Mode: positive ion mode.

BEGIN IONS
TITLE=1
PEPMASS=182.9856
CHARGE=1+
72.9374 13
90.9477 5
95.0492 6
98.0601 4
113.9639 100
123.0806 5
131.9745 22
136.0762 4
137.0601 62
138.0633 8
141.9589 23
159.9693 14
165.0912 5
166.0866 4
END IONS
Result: Likely inorganic or metal-containing ion. (p = 0.80). Eluted at 51 s.

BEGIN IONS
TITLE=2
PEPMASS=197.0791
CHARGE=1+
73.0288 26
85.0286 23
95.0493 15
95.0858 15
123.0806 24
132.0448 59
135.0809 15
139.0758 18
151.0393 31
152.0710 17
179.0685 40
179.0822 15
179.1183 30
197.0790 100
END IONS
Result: Precursor loses H2O to 179.0685. By mass alone: 123.0806 C8H11O+, 85.0286 C4H5O2+, 73.0288 C3H5O2+. Formula: undetermined. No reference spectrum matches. Eluted at 52 s.

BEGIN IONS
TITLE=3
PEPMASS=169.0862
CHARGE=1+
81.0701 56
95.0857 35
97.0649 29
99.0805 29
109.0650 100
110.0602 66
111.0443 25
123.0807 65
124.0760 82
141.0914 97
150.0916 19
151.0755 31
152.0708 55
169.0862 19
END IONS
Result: Precursor loses CO to 141.0914, CH2O2 to 123.0807, C2H4O2 to 109.0650, C2H2O3 to 95.0857. Assigned ions: 141.0914 C8H13O2+, 123.0807 C8H11O+, 109.0650 C7H9O+, 81.0701 C6H9+. Likely formula C9H12O3 ([M+H]+, ion C9H13O3+). (p = 0.79). Eluted at 54 s.
Possible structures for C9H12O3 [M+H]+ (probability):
- CC12CCC(=O)C1CC(=O)OC2 (5%)
- Epoxyoxophorone, CC1(C)CC(=O)C2OC2(C)C1=O (4%)
- 3,6-dimethyl-4-oxabicyclo[5.1.0]octane-2,5-dione, CC1OC(=O)C(C)C2CC2C1=O (4%)
- 3-acetyl-4-ethenyl-5-methyloxolan-2-one, C=CC1C(C)OC(=O)C1C(C)=O (3%)
- other (84%)

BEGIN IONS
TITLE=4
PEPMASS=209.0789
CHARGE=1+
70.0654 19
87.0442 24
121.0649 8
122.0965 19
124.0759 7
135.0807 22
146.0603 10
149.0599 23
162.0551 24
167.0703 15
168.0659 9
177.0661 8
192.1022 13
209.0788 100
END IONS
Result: By mass alone: 168.0659 C8H10NO3+, 87.0442 C4H7O2+, 70.0654 C4H8N+. Formula: undetermined. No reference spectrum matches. Eluted at 55 s.

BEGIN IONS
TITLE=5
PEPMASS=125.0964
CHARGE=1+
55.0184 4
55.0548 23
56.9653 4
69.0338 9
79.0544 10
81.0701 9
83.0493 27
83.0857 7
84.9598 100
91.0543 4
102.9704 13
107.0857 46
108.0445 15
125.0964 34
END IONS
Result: Precursor loses H2O to 107.0857, C3H6 to 83.0493, C2H6O to 79.0544. Fragments: 107.0857 C8H11+, 83.0493 C5H7O+, 55.0548 C4H7+. Likely formula C8H12O ([M+H]+, ion C8H13O+). Eluted at 56 s.

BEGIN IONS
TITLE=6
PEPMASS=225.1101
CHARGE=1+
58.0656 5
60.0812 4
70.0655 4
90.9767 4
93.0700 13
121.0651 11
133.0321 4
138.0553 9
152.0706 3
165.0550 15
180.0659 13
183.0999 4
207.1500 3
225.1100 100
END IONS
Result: Precursor loses C2H2O to 183.0999. By mass alone: 70.0655 C4H8N+, 60.0812 C3H10N+, 58.0656 C3H8N+. Formula: undetermined. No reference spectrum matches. Eluted at 57 s.

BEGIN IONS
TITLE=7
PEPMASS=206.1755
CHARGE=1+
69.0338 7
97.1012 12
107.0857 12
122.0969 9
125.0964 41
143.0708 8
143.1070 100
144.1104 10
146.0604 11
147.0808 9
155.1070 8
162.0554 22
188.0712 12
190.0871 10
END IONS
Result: Peaks explained: 143.1070 C8H15O2+, 125.0964 C8H13O+, 97.1012 C7H13+. Likely formula C10H20O3 ([M+NH4]+, ion C10H24NO3+). (p = 0.83). Eluted at 58 s.

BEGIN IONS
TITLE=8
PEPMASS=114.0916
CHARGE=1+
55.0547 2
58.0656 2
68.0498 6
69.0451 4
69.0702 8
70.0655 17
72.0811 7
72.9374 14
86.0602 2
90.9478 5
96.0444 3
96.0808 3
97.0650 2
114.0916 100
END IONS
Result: Precursor loses H2O to 96.0808, C2H2O to 72.0811, CH3NO to 69.0702, C2H6O to 68.0498. Main product ions: 70.0655 C4H8N+, 69.0702 C5H9+. Likely formula C6H11NO ([M+H]+, ion C6H12NO+). (p = 0.79). Eluted at 59 s.
Possible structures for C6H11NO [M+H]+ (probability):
- Caprolactam, OC1=NCCCCC1 (26%)
- 3-iminohexan-2-one, CCCC(=N)C(C)=O (5%)
- other (69%)

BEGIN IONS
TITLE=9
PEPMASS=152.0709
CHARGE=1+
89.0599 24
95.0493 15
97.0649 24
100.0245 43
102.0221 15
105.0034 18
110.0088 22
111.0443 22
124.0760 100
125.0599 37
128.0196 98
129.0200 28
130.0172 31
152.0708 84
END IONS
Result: Precursor loses HCN to 125.0599, CO to 124.0760. Main product ions: 125.0599 C7H9O2+, 124.0760 C7H10NO+. Ion formula C8H10NO2+; adduct and structure open. Eluted at 59 s.

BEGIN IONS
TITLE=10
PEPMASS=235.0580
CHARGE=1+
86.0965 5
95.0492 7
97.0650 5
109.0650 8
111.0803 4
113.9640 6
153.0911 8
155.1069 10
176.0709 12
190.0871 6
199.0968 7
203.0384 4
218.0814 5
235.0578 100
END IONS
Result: By mass alone: 109.0650 C7H9O+, 97.0650 C6H9O+, 95.0492 C6H7O+. Formula: undetermined. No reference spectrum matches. Eluted at 61 s.

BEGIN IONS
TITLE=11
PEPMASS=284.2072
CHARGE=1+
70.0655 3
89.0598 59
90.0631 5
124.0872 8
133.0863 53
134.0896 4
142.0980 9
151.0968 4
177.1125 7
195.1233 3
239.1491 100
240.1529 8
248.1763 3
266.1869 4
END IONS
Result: Precursor loses C2H7N to 239.1491. Main product ions: 239.1491 C10H23O6+, 133.0863 C6H13O3+, 89.0598 C4H9O2+. [M+NH4]+ of C12H26O6; best candidate, uncertain: 3,6,9,12,15-Pentaoxaheptadecan-1-ol, CCOCCOCCOCCOCCOCCO. (p = 0.53). Eluted at 62 s.
Possible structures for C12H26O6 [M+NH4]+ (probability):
- 3,6,9,12,15-Pentaoxaheptadecan-1-ol, CCOCCOCCOCCOCCOCCO (53%)
- other (47%)

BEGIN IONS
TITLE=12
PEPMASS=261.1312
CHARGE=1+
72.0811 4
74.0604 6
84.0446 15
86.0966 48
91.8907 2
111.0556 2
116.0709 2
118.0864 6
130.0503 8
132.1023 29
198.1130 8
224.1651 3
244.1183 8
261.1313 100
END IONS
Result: By mass alone: 132.1023 C6H14NO2+, 86.0966 C5H12N+, 84.0446 C4H6NO+. Formula: undetermined. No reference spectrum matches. Eluted at 62 s.

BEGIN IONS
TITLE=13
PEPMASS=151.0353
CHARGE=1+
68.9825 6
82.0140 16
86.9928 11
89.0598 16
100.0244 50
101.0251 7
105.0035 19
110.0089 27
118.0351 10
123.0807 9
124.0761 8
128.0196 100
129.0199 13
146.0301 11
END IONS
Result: Probably not a sample metabolite as such: magnesium adduct ion, MgC5H7N2O2+. (p = 0.79). Eluted at 64 s.

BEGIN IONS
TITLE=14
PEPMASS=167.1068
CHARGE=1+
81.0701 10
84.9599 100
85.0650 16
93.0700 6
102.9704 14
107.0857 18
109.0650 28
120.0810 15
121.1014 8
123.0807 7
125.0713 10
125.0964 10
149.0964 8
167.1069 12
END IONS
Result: Precursor loses C2H4O2 to 107.0857. By mass alone: 109.0650 C7H9O+, 107.0857 C8H11+, 85.0650 C5H9O+. Formula: undetermined. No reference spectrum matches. Eluted at 66 s.

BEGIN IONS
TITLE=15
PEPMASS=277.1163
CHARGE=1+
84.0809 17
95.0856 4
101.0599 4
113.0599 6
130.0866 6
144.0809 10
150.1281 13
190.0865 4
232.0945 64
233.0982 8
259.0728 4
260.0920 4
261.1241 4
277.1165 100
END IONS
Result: Precursor loses CH3NO to 232.0945. Assigned ions: 232.0945 C11H15NNaO3+, 150.1281 C10H16N+, 144.0809 C10H10N+, 130.0866 C6H12NO2+, 113.0599 C6H9O2+, 84.0809 C5H10N+. Best ion formula, uncertain: C12H18N2NaO4+. Likely class: Carboxylic acids and derivatives. (p = 0.73). Eluted at 66 s.
Possible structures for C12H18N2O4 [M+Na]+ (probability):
- Pyridosine, Cc1cc(=O)c(O)cn1CCCCC(N)C(=O)O (7%)
- Furosine, NC(CCCCNCC(=O)c1ccco1)C(=O)O (5%)
- 2-amino-6-[[2-(furan-2-yl)acetyl]amino]hexanoic acid, NC(CCCCNC(=O)Cc1ccco1)C(=O)O (3%)
- other (85%)

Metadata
Source: Homo sapiens
Mass spectrometer: Q Exactive
Study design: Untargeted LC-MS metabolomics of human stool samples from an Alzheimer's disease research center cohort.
Material: stool
Data set: U19 Stanford ADRC Samples
Keywords: metabolomics, stool samples
